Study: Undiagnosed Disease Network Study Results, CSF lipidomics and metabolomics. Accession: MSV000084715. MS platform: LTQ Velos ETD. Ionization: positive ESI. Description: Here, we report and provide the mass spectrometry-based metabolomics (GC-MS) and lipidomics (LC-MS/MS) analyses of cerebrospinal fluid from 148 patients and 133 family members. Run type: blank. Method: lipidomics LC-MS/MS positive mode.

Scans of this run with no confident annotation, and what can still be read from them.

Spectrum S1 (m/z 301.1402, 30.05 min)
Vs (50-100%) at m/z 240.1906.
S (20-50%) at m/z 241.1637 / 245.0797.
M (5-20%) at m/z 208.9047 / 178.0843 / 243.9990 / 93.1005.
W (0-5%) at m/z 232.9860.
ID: Best ion formula, uncertain: C16H22NaO4+. Another ion of the same compound would help confirm this.

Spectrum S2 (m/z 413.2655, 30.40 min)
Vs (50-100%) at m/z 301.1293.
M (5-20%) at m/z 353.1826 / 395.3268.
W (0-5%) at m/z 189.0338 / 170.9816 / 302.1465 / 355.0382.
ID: Best ion formula, uncertain: C24H38NaO4+. Another ion of the same compound would help confirm this.

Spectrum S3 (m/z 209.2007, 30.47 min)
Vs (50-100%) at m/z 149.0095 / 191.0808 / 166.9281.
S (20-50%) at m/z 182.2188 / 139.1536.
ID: Ion formula C13H25N2+; adduct and structure open. This scan alone may not settle the call. Some main peaks are unassigned, so the spectrum may be mixed.

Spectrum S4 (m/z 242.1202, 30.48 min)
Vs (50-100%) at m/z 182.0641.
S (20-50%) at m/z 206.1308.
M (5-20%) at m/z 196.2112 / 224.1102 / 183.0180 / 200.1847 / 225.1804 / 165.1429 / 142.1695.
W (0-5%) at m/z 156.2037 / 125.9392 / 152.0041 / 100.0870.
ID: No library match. Formula candidates: C12H20NO2S+ (30% of fragment height). Losses from the precursor: H2O to 224.1102.

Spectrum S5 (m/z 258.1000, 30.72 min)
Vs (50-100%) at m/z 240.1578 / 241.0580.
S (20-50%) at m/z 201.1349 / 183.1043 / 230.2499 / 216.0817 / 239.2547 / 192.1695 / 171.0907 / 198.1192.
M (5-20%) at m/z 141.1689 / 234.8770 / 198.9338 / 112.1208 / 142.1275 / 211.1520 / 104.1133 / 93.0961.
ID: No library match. No formula scored well.

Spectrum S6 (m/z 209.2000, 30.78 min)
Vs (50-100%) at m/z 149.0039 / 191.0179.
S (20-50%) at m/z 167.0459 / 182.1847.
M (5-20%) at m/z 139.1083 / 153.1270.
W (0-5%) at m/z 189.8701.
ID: Best ion formula, uncertain: C13H25N2+. This scan alone may not settle the call. Some main peaks are unassigned, so the spectrum may be mixed.

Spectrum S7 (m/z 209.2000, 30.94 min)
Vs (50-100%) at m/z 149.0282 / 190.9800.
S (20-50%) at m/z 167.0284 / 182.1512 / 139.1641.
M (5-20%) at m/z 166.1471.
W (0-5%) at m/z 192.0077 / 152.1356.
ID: Ion formula C13H25N2+; adduct and structure open. This scan alone may not settle the call. Some main peaks are unassigned, so the spectrum may be mixed.

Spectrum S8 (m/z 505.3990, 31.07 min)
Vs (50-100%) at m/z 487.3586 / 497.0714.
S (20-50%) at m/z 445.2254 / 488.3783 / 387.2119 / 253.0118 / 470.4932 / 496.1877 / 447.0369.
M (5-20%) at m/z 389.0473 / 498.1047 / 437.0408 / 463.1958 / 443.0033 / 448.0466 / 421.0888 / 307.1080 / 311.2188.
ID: Best ion formula, uncertain: C30H53N2O4+. This scan alone may not settle the call.
